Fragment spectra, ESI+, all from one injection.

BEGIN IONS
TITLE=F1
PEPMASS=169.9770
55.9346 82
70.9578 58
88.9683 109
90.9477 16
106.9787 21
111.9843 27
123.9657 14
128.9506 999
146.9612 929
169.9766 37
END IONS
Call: Likely inorganic or metal-containing ion. Retention time: 1126 s.

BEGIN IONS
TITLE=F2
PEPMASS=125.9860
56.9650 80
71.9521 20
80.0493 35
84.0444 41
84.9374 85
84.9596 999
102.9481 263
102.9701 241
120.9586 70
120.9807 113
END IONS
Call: Likely inorganic or metal-containing ion. Retention time: 1120 s.

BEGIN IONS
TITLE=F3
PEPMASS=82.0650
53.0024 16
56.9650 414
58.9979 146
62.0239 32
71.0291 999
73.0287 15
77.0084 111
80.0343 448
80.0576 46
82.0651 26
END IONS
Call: Composition C5H8N+; not identified further. This ion alone may not settle the call. Some main peaks are unassigned, so the spectrum may be mixed. Retention time: 1125 s.

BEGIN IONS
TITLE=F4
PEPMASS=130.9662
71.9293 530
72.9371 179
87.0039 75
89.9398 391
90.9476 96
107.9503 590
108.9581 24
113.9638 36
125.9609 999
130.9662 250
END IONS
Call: Likely inorganic or metal-containing ion. Retention time: 1123 s.

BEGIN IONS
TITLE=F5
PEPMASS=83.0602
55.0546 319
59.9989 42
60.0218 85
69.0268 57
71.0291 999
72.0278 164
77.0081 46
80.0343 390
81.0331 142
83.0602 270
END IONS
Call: Ion C4H7N2+, likely [M+H]+ of C4H6N2; structure open. Some main peaks are unassigned, so the spectrum may be mixed. Retention time: 1118 s.

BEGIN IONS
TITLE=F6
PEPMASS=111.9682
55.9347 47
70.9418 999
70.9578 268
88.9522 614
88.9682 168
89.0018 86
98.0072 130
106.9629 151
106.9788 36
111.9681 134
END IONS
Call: Likely inorganic or metal-containing ion. Retention time: 1119 s.

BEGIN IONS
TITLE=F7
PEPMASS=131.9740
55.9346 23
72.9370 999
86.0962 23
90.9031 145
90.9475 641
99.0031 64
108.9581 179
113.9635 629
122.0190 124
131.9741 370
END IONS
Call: Likely inorganic or metal-containing ion. Retention time: 1126 s.

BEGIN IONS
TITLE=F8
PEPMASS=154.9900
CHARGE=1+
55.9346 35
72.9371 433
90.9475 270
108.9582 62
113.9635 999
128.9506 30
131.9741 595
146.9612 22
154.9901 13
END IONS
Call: Likely inorganic or metal-containing ion. Retention time: 1122 s.

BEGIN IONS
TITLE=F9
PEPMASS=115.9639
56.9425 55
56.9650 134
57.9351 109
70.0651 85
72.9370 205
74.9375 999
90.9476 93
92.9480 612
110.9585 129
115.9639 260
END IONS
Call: Likely inorganic or metal-containing ion. A better scan would help confirm this. Retention time: 1119 s.

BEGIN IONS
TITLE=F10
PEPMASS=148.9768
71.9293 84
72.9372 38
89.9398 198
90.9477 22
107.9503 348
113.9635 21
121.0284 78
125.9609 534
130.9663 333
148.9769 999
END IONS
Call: Likely inorganic or metal-containing ion. Retention time: 1120 s.

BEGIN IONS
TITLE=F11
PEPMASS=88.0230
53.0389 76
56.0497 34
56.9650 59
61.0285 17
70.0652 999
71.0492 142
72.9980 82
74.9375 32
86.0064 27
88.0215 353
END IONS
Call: Formula: undetermined. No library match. Retention time: 1127 s.

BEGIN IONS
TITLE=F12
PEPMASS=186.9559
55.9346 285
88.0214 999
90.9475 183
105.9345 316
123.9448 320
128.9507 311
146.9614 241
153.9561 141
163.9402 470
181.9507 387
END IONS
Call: Likely inorganic or metal-containing ion. Retention time: 1121 s.

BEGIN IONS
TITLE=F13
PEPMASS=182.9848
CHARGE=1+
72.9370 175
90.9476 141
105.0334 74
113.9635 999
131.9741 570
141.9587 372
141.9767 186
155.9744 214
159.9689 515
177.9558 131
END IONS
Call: Likely inorganic or metal-containing ion. Retention time: 1129 s.

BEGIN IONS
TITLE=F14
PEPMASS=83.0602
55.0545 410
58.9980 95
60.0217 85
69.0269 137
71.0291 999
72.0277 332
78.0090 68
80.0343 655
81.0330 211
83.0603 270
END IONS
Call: Ion C4H7N2+, likely [M+H]+ of C4H6N2; structure open. Some main peaks are unassigned, so the spectrum may be mixed. Retention time: 1125 s.

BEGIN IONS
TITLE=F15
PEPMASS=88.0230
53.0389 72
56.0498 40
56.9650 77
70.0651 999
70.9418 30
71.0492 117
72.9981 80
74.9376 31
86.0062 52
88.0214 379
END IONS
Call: Formula: undetermined. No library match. Retention time: 1120 s.

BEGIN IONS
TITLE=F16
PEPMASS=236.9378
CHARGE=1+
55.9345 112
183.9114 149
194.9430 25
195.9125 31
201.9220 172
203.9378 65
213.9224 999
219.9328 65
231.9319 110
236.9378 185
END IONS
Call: Likely inorganic or metal-containing ion. Retention time: 1125 s.

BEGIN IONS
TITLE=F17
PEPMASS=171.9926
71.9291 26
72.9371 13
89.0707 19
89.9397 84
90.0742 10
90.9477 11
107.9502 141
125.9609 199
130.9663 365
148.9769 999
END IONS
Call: Likely inorganic or metal-containing ion. Retention time: 1123 s.

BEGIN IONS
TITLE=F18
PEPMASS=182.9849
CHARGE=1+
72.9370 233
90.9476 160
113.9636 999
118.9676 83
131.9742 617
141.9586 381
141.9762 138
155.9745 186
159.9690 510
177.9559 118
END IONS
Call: Likely inorganic or metal-containing ion. Retention time: 1122 s.

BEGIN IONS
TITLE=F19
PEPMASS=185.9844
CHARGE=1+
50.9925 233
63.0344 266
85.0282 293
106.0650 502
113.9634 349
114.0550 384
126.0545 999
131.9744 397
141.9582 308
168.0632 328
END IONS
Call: Formula: undetermined. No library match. Retention time: 1127 s.

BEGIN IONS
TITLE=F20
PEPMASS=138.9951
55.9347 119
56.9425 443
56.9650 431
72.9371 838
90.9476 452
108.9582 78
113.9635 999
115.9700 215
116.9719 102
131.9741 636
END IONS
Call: Likely inorganic or metal-containing ion. Retention time: 1119 s.

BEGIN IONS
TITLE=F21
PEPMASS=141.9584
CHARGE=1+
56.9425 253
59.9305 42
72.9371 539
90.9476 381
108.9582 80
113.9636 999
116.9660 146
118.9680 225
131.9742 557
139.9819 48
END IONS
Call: Likely inorganic or metal-containing ion. Retention time: 1119 s.

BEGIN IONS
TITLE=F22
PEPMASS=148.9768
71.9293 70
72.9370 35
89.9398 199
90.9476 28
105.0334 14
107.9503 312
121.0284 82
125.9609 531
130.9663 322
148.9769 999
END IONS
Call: Likely inorganic or metal-containing ion. Retention time: 1127 s.

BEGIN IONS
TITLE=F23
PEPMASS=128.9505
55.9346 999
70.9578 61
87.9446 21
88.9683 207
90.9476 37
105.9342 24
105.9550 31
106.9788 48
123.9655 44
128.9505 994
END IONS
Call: Likely inorganic or metal-containing ion. Retention time: 1123 s.

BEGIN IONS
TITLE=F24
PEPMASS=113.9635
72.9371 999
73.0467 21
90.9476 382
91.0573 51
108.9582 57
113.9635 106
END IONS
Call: Reads as iron adduct ion (FeC2H4NO+). Retention time: 1122 s.

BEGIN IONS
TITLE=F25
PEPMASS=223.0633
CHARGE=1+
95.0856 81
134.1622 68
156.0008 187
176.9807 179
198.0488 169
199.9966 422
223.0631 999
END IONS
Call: Likely siloxane background ion. A better scan would help confirm this. Retention time: 1127 s.

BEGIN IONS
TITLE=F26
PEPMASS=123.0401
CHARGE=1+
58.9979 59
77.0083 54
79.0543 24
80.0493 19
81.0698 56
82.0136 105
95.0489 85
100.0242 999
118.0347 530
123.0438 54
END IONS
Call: Reads as magnesium adduct ion (MgC4H7N2O+). Retention time: 1124 s.

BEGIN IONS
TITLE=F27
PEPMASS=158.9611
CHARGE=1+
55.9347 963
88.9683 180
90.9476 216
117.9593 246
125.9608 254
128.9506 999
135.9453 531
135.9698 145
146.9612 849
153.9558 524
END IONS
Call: Likely inorganic or metal-containing ion. Retention time: 1123 s.

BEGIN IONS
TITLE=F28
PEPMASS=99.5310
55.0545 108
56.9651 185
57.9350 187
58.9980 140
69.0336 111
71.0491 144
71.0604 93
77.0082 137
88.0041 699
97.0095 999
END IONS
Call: Formula: undetermined. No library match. Retention time: 1123 s.

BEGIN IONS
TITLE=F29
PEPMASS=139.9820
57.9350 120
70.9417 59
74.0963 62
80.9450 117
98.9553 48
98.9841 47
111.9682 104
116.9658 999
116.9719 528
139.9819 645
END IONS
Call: Likely inorganic or metal-containing ion. Retention time: 1125 s.

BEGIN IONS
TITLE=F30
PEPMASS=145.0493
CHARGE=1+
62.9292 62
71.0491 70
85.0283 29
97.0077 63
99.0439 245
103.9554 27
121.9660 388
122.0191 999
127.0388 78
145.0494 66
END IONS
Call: Composition C6H9O4+; not identified further. Some main peaks are unassigned, so the spectrum may be mixed. Retention time: 1128 s.

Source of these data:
Species: Homo sapiens
Preparation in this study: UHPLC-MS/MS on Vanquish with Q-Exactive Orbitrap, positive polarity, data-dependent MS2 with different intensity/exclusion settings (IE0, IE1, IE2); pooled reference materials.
Material: serum
Method: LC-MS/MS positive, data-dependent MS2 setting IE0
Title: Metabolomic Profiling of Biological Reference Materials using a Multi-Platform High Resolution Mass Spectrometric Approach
